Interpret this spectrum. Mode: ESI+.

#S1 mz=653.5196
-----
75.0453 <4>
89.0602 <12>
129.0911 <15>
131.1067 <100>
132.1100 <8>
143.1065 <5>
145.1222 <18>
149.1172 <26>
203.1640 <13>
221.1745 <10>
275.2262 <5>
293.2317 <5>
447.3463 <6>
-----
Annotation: Tentative composition C35H73O10+. This ion alone may not settle the call. Confidence 0.67. Eluted at 356 s.

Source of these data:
Listed for the study as a whole: Homo sapiens, environmental samples
Mass spectrometer: Orbitrap (Q-Exactive)
Preparation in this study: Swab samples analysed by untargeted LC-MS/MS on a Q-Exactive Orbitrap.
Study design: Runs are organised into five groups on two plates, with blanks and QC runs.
Material: swab
Accession: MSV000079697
